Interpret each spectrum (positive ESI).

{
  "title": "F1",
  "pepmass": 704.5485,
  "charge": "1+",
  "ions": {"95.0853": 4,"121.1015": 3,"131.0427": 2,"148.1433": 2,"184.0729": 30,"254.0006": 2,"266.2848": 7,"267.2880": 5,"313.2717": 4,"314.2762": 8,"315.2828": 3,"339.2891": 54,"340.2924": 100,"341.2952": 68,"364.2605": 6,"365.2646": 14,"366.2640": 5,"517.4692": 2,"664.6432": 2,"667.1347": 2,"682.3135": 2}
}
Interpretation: The ion is C39H77NO7P+. Class: Glycerophospholipids. The selected precursor is its M+2 isotope peak. Confidence 0.91. It comes off at 3465 s.

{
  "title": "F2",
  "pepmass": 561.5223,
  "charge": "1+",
  "ions": {"91.0540": [8, "C7H7+"],"93.0696": [56, "C7H9+"],"95.0492": 3,"95.0853": [100, "C7H11+"],"97.0646": [46, "C6H9O+"],"97.1010": [39, "C7H13+"],"105.0446": 4,"105.0697": [5, "C8H9+"],"107.0854": [41, "C8H11+"],"109.1011": [53, "C8H13+"],"111.0801": [8, "C7H11O+"],"111.1166": [12, "C8H15+"],"119.0851": 4,"121.1011": [74, "C9H13+"],"123.1168": [22, "C9H15+"],"125.0963": [7, "C8H13O+"],"133.1012": [5, "C10H13+"],"135.1169": [51, "C10H15+"],"137.1324": [8, "C10H17+"],"149.1324": [15, "C11H17+"],"151.1478": 4,"153.1278": [4, "C10H17O+"],"161.1320": 2,"163.1479": [7, "C12H19+"],"175.0677": 3,"208.7903": 3,"219.2122": 3,"236.2100": 2,"265.2449": 2,"265.9251": 2,"279.2681": [92, "C19H35O+"],"353.8388": 2,"385.7811": 2,"512.1094": 2,"561.5266": [7, "precursor"]}
}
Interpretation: Ion formula probably C37H69O3+. Confidence 0.87. It comes off at 3469 s.

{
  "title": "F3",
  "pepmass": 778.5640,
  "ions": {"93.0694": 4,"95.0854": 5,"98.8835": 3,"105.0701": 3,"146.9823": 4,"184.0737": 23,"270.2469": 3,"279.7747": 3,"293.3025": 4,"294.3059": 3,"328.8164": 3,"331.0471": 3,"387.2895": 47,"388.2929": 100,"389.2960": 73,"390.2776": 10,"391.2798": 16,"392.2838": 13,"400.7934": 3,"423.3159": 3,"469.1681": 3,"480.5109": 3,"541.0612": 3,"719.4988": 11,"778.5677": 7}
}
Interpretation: Ion formula probably C45H79NO7P+. The selected precursor is its M+2 isotope peak. Confidence 0.57. It comes off at 3364 s.

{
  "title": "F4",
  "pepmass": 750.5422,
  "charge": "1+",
  "ions": {"184.0606": 2,"266.3276": 2,"294.3391": 2,"359.3012": 25,"361.3206": 1,"364.3279": 56,"387.3607": [22, "C27H47O+"],"390.3380": [5, "C25H44NO2+"],"392.3539": [100, "C25H46NO2+"],"482.3948": 1,"510.3822": 1,"609.6064": 5,"732.6222": 21}
}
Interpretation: Ion formula probably C43H77NO7P+. This scan alone may not settle the call. Confidence 0.68. It comes off at 3403 s.

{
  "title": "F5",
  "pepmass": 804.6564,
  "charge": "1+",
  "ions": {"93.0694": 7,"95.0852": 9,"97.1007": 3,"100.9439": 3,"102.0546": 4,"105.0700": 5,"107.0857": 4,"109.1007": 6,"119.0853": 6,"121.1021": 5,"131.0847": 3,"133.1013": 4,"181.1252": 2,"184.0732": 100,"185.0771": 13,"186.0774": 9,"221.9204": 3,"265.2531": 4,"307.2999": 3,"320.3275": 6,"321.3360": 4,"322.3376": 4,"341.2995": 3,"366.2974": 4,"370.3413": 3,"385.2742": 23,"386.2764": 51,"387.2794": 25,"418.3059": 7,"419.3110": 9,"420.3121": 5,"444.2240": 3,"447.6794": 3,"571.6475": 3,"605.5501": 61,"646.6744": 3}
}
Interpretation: Low-mass fragments fit 119.0853 C9H11+, 109.1007 C8H13+, 95.0852 C7H11+, 93.0694 C7H9+. Formula: undetermined. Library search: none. It comes off at 3472 s.

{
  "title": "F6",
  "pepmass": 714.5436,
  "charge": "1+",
  "ions": {"280.2791": 1,"325.2899": 2,"337.2805": 23,"339.3224": 2,"351.3106": 5,"364.2678": 15,"376.2822": 10,"378.2997": [100, "C23H40NO3+"],"390.2965": 11,"573.6030": 2,"655.6088": 1,"696.5814": 16}
}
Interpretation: The ion is C40H77NO7P+. Class: Glycerophospholipids. This scan alone may not settle the call. Confidence 0.97. It comes off at 3437 s.

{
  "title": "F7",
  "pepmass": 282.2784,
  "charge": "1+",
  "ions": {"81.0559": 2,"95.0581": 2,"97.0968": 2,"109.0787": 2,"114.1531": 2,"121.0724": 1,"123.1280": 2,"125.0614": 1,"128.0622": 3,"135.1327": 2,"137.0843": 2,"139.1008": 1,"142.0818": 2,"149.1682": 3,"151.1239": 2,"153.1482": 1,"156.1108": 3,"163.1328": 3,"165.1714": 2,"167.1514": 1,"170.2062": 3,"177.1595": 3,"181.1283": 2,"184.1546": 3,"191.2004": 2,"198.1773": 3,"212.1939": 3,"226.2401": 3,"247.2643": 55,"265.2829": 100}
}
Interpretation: Ion formula probably C18H36NO+. Much of the strong signal is not assigned to this ion. It comes off at 3417 s.

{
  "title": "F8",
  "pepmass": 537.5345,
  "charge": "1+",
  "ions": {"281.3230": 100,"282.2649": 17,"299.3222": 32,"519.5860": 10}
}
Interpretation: The ion is C34H69N2O2+. This scan alone may not settle the call. It comes off at 3442 s.

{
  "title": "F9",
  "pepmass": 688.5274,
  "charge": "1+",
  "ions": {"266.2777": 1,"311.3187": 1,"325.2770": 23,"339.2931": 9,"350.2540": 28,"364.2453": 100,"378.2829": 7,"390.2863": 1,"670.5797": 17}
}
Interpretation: Ion formula probably C38H75NO7P+. It comes off at 3391 s.

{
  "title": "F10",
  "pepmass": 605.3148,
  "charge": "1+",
  "ions": {"158.9966": [5, "C2H9O4P2+"],"192.9476": 1,"204.9382": 2,"213.0789": 3,"215.0836": [11, "C10H16O3P+"],"222.9907": 7,"241.0632": 11,"243.1237": 6,"271.1821": 42,"279.0792": 38,"281.0764": 1,"297.0795": [14, "C14H19O3P2+"],"319.1068": 1,"334.2729": 2,"335.1749": [100, "C12H33O6P2+"],"343.0932": 3,"353.1571": 5,"399.2099": 3,"437.1221": 5,"493.2155": 21,"549.2643": 63}
}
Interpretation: Likely Bis (2,4-di-tert-butylphenyl) pentaerythritol diphosphite, CC(C)(C)c1ccc(OP2OCC3(CO2)COP(Oc2ccc(C(C)(C)C)cc2C(C)(C)C)OC3)c(C(C)(C)C)c1 (C33H50O6P2, [M+H]+). Class: Benzene and substituted derivatives. This scan alone may not settle the call. Confidence 0.73. It comes off at 3465 s.
Possible structures for C33H50O6P2 [M+H]+ (probability): 0.73 Bis (2,4-di-tert-butylphenyl) pentaerythritol diphosphite, CC(C)(C)c1ccc(OP2OCC3(CO2)COP(Oc2ccc(C(C)(C)C)cc2C(C)(C)C)OC3)c(C(C)(C)C)c1; 0.27 not listed

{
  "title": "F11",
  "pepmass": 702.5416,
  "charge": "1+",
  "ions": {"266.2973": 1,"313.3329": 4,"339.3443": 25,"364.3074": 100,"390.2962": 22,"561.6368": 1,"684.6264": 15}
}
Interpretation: The ion is C39H77NO7P+. This scan alone may not settle the call. It comes off at 3457 s.

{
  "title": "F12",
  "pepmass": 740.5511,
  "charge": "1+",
  "ions": {"91.0538": [14, "C7H7+"],"93.0697": [13, "C7H9+"],"95.0852": [18, "C7H11+"],"105.0696": [12, "C8H9+"],"107.0854": [11, "C8H11+"],"109.1011": [9, "C8H13+"],"119.0854": [19, "C9H11+"],"120.0889": 9,"121.1011": [14, "C9H13+"],"129.0545": [19, "C6H9O3+"],"131.0854": [12, "C10H11+"],"133.1011": [14, "C10H13+"],"135.1167": [9, "C10H15+"],"146.9818": [46, "C2H5NaO4P+"],"147.1160": [8, "C11H15+"],"157.1013": [7, "C12H13+"],"164.0083": [11, "C2H8NNaO4P+"],"203.1795": [20, "C15H23+"],"204.1828": 19,"269.2265": [7, "C20H29+"],"270.2299": 9,"279.2682": [13, "C19H35O+"],"280.2997": [24, "C19H38N+"],"281.3034": 23,"282.3064": 9,"361.2734": [58, "C23H37O3+"],"362.2772": 100,"363.2801": 75,"378.2767": 30,"379.2801": [40, "C21H40NaO4+"],"380.2823": 21,"535.5081": 19,"557.4908": 8,"577.5173": 14,"599.4953": 14,"681.4825": [46, "C37H71NaO7P+ loss of C3H9N"]}
}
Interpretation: Ion formula probably C40H80NNaO7P+. Class: Glycerophospholipids. This scan alone may not settle the call. Confidence 0.79. It comes off at 3420 s.

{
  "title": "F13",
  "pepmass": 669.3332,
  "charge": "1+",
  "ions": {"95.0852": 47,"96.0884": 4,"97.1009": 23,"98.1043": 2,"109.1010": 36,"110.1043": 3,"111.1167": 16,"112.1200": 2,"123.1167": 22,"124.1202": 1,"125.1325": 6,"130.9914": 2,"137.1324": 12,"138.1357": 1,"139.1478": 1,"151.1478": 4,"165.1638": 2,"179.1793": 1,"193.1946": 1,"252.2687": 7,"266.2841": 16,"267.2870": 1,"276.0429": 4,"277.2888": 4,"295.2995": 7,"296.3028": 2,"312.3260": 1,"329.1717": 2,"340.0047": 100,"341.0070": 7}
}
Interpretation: Low-mass fragments fit 137.1324 C10H17+, 125.1325 C9H17+, 123.1167 C9H15+, 111.1167 C8H15+, 109.1010 C8H13+, 97.1009 C7H13+, 95.0852 C7H11+. Formula: undetermined. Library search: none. It comes off at 3388 s.

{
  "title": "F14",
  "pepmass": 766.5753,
  "ions": {"91.0540": 1,"93.0696": 2,"95.0852": 3,"107.0855": 1,"109.1009": 2,"119.0854": 2,"120.9661": 9,"121.1011": 2,"124.9999": 1,"135.1168": 1,"145.9979": 1,"146.9818": 24,"164.0084": 30,"184.0734": [100, "C5H15NO4P+"],"279.2682": [6, "C19H35O+"],"280.2995": 2,"281.3029": 2,"361.2733": 3,"362.2773": 3,"363.2798": 2,"378.2770": [4, "C19H41NO4P+"],"379.2804": 7,"380.2834": 3,"387.2893": [18, "C25H39O3+"],"388.2927": 34,"389.2961": 24,"439.2212": 1,"561.5240": [11, "C37H69O3+"],"583.5067": [8, "C39H67O3+"],"603.5342": [22, "C39H71O4+"],"625.5146": [43, "C34H74O7P+"],"643.5273": 1,"668.4748": 9,"707.4985": [60, "C41H72O7P+ loss of C3H9N"],"723.4934": 16,"766.5710": [15, "precursor"]}
}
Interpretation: Ion formula probably C44H81NO7P+. Class: Glycerophospholipids. Confidence 0.74. It comes off at 3437 s.

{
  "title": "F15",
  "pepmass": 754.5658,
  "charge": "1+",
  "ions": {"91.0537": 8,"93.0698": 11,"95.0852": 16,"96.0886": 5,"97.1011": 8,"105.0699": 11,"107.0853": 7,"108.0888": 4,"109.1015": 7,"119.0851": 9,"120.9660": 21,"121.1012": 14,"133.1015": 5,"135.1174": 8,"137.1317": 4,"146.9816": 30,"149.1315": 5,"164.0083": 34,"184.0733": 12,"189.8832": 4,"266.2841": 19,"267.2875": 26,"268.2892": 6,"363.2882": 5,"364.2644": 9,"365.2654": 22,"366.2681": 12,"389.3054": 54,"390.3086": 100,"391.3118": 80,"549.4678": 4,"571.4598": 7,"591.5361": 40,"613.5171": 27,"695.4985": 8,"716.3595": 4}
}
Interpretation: Low-mass fragments fit 135.1174 C10H15+, 133.1015 C10H13+, 121.1012 C9H13+, 119.0851 C9H11+, 109.1015 C8H13+, 107.0853 C8H11+, 105.0699 C8H9+, 97.1011 C7H13+, 95.0852 C7H11+, 93.0698 C7H9+, 91.0537 C7H7+. Formula: undetermined. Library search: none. It comes off at 3448 s.

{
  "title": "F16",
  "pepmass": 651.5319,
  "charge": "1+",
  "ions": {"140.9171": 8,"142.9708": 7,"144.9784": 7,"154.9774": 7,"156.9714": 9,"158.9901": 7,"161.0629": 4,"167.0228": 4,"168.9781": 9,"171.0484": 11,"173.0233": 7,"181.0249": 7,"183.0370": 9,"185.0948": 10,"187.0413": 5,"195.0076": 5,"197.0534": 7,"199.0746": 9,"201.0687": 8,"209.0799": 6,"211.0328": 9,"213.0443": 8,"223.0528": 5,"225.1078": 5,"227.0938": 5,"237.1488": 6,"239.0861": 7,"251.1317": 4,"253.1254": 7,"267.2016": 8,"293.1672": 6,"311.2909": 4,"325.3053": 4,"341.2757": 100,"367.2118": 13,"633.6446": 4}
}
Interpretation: The ion is C43H71O4+. This scan alone may not settle the call. Much of the strong signal is not assigned to this ion. It comes off at 3383 s.

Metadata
Sample origin: Homo sapiens
Acquired on: LTQ Orbitrap Velos
Preparation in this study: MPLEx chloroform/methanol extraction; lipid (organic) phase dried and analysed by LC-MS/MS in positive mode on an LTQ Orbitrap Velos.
Sample: material: Calu-3 2B4 cells; time: 7 hours; method: lipidomics, positive mode; treatment: icMERS-CoV infection
Study: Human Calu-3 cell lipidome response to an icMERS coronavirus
